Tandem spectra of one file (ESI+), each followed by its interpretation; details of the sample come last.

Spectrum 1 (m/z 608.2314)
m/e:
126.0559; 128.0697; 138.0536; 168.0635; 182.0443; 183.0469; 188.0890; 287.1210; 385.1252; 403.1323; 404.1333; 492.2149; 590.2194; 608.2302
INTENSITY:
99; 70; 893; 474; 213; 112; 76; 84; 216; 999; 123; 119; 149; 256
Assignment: Formula: undetermined. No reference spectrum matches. Eluted at 33 s.

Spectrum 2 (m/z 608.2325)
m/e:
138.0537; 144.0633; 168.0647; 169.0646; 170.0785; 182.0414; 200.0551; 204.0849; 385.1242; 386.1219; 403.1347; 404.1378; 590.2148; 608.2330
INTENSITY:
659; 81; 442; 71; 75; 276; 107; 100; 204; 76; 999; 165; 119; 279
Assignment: Losses from the precursor: H2O to 590.2148. Fragments with one fitting formula: 168.0647 C8H10NO3+. Formula: undetermined. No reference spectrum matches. Eluted at 33 s.

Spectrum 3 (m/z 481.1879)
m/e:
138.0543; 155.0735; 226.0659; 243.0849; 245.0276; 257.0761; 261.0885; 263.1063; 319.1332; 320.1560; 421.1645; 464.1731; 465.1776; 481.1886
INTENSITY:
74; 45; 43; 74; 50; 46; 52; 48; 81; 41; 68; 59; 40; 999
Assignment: Losses from the precursor: C2H4O2 to 421.1645, C6H10O5 to 319.1332. Fragments with one fitting formula: 138.0543 C7H8NO2+. Formula: undetermined. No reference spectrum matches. Eluted at 34 s.

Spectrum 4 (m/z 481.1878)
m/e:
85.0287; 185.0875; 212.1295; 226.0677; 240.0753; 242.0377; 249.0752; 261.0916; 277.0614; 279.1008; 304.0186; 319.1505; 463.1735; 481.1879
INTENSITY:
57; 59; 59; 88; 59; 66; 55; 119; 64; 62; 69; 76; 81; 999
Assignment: Losses from the precursor: H2O to 463.1735. Fragments with one fitting formula: 85.0287 C4H5O2+. Formula: undetermined. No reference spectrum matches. Eluted at 34 s.

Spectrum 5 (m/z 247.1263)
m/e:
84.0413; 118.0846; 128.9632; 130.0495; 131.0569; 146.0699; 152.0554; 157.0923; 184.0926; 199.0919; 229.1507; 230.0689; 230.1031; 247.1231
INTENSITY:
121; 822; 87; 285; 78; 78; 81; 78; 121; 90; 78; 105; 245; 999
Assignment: Fragments with one fitting formula: 118.0846 C5H12NO2+. Formula: undetermined. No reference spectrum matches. Eluted at 36 s.

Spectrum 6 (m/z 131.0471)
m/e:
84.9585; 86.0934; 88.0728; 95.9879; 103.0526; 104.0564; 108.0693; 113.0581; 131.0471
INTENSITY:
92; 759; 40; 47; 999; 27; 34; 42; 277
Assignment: Losses from the precursor: CO to 103.0526. Fragments with one fitting formula: 103.0526 C8H7+. Formula: undetermined. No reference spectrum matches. Eluted at 40 s.

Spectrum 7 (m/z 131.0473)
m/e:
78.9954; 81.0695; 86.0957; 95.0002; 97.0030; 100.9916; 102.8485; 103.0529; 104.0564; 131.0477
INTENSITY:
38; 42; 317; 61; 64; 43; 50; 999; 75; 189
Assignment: Fragments with one fitting formula: 103.0529 C8H7+. Formula: undetermined. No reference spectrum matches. Eluted at 41 s.

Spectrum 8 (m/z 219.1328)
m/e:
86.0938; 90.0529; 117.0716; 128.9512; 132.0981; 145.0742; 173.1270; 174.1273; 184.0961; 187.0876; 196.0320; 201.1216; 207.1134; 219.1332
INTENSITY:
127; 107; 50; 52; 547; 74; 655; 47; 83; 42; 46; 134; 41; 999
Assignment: [M+H]+ of C9H18N2O4; a weak lead is Serylleucine, CC(C)CC(NC(=O)C(N)CO)C(=O)O or something close to it. A better scan would help confirm this. Confidence 0.54. Eluted at 45 s.
Chance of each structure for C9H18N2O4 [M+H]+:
  0.38 Serylleucine, CC(C)CC(NC(=O)C(N)CO)C(=O)O
  0.10 CC(C)CC(NC(=O)C(O)CN)C(=O)O
  0.03 Ser-Ile, CCC(C)C(NC(=O)C(N)CO)C(=O)O
  0.49 other
Assigned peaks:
  m/z 173.1270 C8H17N2O2+ (CH2O2 lost)
  m/z 184.0961 C9H14NO3+ (H2O + NH3 lost)
  m/z 201.1216 C9H17N2O3+ (H2O lost)
  m/z 219.1332 precursor

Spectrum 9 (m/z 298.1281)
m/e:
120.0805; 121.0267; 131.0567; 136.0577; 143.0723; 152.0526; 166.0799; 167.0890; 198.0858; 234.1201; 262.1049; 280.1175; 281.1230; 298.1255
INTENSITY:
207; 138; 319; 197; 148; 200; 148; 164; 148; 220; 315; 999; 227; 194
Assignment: Best ion formula, uncertain: C14H20NO6+. Eluted at 45 s.

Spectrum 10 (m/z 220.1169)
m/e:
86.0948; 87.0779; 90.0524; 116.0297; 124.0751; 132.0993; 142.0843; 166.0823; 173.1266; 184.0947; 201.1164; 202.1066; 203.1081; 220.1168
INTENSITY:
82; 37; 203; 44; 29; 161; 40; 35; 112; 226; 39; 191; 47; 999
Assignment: Tentatively pantothenic acid, CC(C)(CO)C(O)C(=O)NCCC(=O)O (C9H17NO5, [M+H]+). Eluted at 47 s.

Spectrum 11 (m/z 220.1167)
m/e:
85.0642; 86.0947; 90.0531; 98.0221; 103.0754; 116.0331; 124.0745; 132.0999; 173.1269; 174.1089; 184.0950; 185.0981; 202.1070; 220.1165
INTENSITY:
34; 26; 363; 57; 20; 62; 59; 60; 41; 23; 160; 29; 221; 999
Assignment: [M+H]+ of C9H17NO5: pantothenic acid, CC(C)(CO)C(O)C(=O)NCCC(=O)O. Likely class: Organooxygen compounds. Confidence 0.91. Eluted at 48 s.
Chance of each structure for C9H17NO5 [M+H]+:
  0.91 pantothenic acid, CC(C)(CO)C(O)C(=O)NCCC(=O)O
  0.09 other
Assigned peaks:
  m/z 85.0642 C5H9O+
  m/z 98.0221 C4H4NO2+
  m/z 103.0754 C5H11O2+
  m/z 116.0331 C4H6NO3+
  m/z 124.0745 C7H10NO+ (C2H8O4 lost)
  m/z 132.0999 C6H14NO2+ (C3H4O3 lost)
  m/z 184.0950 C9H14NO3+ (2 H2O lost)
  m/z 202.1070 C9H16NO4+ (H2O lost)
  m/z 220.1165 precursor

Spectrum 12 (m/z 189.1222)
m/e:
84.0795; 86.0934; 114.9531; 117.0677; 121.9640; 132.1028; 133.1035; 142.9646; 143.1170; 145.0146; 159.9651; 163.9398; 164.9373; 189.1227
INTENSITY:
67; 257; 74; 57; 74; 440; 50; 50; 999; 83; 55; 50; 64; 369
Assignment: C8H17N2O3+; most likely C8H16N2O3 as [M+H]+. No structure assigned. A better scan would help confirm this. Confidence 0.89. Eluted at 49 s.
Chance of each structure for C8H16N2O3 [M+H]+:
  0.14 Gly-Ile, CCC(C)C(NC(=O)CN)C(=O)O
  0.86 other
Assigned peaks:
  m/z 84.0795 C5H10N+
  m/z 143.1170 C7H15N2O+ (CH2O2 lost)
  m/z 189.1227 precursor

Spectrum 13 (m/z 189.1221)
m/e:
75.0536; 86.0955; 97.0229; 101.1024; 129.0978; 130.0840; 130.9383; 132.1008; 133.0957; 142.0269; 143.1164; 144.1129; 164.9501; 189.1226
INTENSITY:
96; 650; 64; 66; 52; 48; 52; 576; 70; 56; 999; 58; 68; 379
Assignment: Best ion formula, uncertain: C8H17N2O3+. A better scan would help confirm this. Confidence 0.63. Eluted at 50 s.
Chance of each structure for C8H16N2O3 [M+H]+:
  0.44 Gly-Leu, CC(C)CC(NC(=O)CN)C(=O)O
  0.56 other
Assigned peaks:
  m/z 86.0955 C5H12N+
  m/z 132.1008 C6H14NO2+ (C2H3NO lost)
  m/z 133.0957 C5H13N2O2+ (C3H4O lost)
  m/z 143.1164 C7H15N2O+ (CH2O2 lost)
  m/z 189.1226 precursor

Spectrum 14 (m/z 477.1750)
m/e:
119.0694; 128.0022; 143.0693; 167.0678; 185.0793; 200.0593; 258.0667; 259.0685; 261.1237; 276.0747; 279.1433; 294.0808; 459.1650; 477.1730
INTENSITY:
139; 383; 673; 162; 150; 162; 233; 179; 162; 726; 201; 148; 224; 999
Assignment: Fragments with one fitting formula: 143.0693 C7H11O3+, 119.0694 C5H11O3+. Formula: undetermined. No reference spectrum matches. Eluted at 50 s.

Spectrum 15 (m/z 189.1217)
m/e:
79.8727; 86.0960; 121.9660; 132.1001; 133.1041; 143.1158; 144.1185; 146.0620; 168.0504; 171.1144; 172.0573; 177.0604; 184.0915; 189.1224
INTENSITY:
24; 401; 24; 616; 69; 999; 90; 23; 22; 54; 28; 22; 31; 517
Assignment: Losses from the precursor: CH2O2 to 143.1158. Fragments with one fitting formula: 86.0960 C5H12N+. Often a marker: 86.0960 (leucine or isoleucine immonium); isomers are possible. Formula: undetermined. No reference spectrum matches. Eluted at 54 s.

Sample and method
Organism or sample type: Homo sapiens
Instrument: maXis impact HD
Extract: 90% ethanol-water
Method: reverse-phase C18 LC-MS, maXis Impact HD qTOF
Material: stool (fecal swab)
Data set: American Gut Phase 1 - Metabolomics
Keywords: human, stool, fecal, metabolome
